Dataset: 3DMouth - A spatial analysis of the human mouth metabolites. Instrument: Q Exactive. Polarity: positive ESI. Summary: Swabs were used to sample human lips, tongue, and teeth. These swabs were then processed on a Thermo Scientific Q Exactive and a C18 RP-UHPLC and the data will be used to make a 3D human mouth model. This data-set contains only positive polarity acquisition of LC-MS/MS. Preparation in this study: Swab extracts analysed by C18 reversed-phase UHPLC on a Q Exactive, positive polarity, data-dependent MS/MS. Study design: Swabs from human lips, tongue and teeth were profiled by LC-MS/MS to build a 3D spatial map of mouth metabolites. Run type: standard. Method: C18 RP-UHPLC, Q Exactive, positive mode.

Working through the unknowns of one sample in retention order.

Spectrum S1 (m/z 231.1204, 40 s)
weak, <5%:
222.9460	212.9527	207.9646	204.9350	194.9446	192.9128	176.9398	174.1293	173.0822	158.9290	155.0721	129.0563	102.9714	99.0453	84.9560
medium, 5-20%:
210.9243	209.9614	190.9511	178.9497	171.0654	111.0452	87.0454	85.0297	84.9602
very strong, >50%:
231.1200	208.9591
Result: Composition C9H20NaO5+; not identified further. Another ion of the same compound would help confirm this. Some main peaks are unassigned, so the spectrum may be mixed.

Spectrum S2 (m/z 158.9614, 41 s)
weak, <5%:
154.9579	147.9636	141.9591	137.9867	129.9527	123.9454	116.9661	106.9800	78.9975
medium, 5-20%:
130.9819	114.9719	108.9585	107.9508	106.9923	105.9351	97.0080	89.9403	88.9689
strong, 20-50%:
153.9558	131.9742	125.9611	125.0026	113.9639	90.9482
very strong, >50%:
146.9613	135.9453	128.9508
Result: Reads as inorganic or metal-containing ion. Estimated probability 0.80.

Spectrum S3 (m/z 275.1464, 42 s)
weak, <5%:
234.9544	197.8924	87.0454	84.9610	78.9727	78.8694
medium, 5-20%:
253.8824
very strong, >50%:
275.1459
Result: Best ion formula, uncertain: C11H24NaO6+. Another ion of the same compound would help confirm this.

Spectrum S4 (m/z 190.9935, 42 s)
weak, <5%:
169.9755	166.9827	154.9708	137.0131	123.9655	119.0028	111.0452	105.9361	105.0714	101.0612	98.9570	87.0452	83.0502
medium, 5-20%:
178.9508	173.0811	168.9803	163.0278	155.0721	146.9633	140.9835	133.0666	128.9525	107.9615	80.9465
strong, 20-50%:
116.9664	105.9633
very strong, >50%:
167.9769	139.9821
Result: Reads as inorganic or metal-containing ion. Estimated probability 0.80.

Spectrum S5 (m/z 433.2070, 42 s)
weak, <5%:
261.1327	218.1103	129.0547 [C6H9O3+]	127.0754 [C7H11O2+]	113.0600	101.0601
medium, 5-20%:
389.1801 [C18H29O9+]	217.1069 [C10H17O5+]	156.0735	111.0443 [C6H7O2+]	83.0497 [C5H7O+]
strong, 20-50%:
433.2065 [C20H33O10+ precursor]	173.0808 [C8H13O4+]
very strong, >50%:
155.0702 [C8H11O3+]
Result: [M+H]+ of C20H32O10; best candidate, uncertain: 1,4,7,14,17,20-hexaoxacyclohexacosane-8,13,21,26-tetrone, O=C1CCCCC(=O)OCCOCCOC(=O)CCCCC(=O)OCCOCCO1. Likely class: Carboxylic acids and derivatives. Estimated probability 0.67.
Structure candidates for C20H32O10 [M+H]+, most likely first: 1,4,7,14,17,20-hexaoxacyclohexacosane-8,13,21,26-tetrone, O=C1CCCCC(=O)OCCOCCOC(=O)CCCCC(=O)OCCOCCO1, p=0.67 | not listed, p=0.33

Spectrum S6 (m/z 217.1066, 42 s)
weak, <5%:
212.9563	195.9460	193.9497	113.0612	112.0492	89.0247	85.0662	83.0868
medium, 5-20%:
199.0961 [C10H15O4+]	174.0841	156.0737	129.0547 [C6H9O3+]	127.0755 [C7H11O2+]	101.0601 [C5H9O2+]	89.0612 [C4H9O2+]	87.0455 [C4H7O2+]	83.0497 [C5H7O+]
strong, 20-50%:
194.9434
very strong, >50%:
217.1061 [C10H17O5+ precursor]	173.0808 [C8H13O4+]	155.0702 [C8H11O3+]	111.0443 [C6H7O2+]
Result: Best ion formula, uncertain: C10H17O5+. Estimated probability 0.86.

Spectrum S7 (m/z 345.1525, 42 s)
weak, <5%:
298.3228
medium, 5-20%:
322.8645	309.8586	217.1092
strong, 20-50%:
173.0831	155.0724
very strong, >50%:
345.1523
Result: Composition C14H26NaO8+; not identified further. Another ion of the same compound would help confirm this.

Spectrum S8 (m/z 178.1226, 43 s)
weak, <5%:
156.9837	155.9749	154.9423	132.1037	128.9880	121.0659	120.0542	114.9721	88.0229
medium, 5-20%:
172.9526	91.0546 [C7H7+]
strong, 20-50%:
174.9849	119.0493 [C8H7O+]
very strong, >50%:
178.1225 [C11H16NO+ precursor]
Result: Composition C11H16NO+; not identified further. This scan alone may not settle the call. Estimated probability 0.98.

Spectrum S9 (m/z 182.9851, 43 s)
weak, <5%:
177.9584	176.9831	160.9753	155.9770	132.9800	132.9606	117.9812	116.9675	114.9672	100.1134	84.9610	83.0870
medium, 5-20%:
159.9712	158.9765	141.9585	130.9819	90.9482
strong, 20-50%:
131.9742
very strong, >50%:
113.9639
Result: Reads as inorganic or metal-containing ion. Estimated probability 0.80.

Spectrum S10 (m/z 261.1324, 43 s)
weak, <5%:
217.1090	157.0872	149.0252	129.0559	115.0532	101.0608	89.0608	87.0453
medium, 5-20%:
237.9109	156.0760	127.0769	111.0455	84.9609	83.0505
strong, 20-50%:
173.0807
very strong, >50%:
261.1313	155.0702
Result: Probably not a sample metabolite as such: magnesium adduct ion, MgC12H19N3O2+. Estimated probability 0.65.

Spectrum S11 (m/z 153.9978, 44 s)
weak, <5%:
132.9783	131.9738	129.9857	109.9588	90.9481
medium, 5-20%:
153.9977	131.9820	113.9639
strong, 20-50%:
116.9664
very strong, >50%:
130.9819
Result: Reads as inorganic or metal-containing ion. Estimated probability 0.80.

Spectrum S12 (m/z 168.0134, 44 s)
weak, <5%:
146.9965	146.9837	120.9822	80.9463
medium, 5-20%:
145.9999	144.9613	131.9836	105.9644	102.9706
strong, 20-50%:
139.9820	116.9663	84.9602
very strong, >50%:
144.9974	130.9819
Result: Reads as inorganic or metal-containing ion. Estimated probability 0.80.

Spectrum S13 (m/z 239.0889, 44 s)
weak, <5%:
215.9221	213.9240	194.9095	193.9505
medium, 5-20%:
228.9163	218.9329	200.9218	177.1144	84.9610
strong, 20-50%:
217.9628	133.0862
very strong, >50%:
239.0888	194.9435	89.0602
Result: Best ion formula, uncertain: C10H16NaO5+. Another ion of the same compound would help confirm this.

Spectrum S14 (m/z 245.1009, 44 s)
weak, <5%:
222.9768	219.0554	215.0916 [C9H12N4NaO+]	173.0830 [C9H9N4+]	129.0563	84.9610	83.0502 [C5H7O+]
medium, 5-20%:
158.1195	111.0457 [C6H7O2+]
strong, 20-50%:
155.0704
very strong, >50%:
245.1004 [C10H14N4NaO2+ precursor]	114.0916 [C6H12NO+]
Result: Best ion formula, uncertain: C10H14N4NaO2+. This scan alone may not settle the call. Estimated probability 0.80.

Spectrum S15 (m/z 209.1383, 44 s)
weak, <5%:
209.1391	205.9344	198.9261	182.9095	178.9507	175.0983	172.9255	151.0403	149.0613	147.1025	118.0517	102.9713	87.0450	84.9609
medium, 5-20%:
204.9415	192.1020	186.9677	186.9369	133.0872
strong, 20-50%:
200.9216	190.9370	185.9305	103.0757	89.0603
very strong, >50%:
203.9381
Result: Composition C9H21O5+; not identified further. Some main peaks are unassigned, so the spectrum may be mixed.

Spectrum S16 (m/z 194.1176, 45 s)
weak, <5%:
172.9795	172.9547	142.9802	141.9705	136.0475	133.0876	130.9837	116.9677	109.9590	107.0496 [C7H7O+]
medium, 5-20%:
172.9948	170.9734	144.9975	89.0603
very strong, >50%:
194.1176 [C11H16NO2+ precursor]	135.0459 [C8H7O2+]
Result: Best ion formula, uncertain: C11H16NO2+. Estimated probability 0.60.

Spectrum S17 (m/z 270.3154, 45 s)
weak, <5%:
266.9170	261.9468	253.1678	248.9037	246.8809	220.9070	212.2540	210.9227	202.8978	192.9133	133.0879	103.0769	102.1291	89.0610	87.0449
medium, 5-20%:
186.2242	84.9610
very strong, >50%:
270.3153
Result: Best ion formula, uncertain: C18H40N+.

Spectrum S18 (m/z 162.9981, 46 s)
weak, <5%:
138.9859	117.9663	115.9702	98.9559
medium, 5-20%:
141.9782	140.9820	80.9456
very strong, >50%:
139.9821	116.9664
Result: Reads as inorganic or metal-containing ion. Estimated probability 0.80.

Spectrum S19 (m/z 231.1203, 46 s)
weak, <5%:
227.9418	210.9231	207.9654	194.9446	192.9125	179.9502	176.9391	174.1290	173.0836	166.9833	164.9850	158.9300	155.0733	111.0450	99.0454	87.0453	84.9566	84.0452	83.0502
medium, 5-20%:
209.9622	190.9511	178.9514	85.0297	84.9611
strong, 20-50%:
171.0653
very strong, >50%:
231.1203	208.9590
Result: Composition C9H20NaO5+; not identified further. Another ion of the same compound would help confirm this. Some main peaks are unassigned, so the spectrum may be mixed.
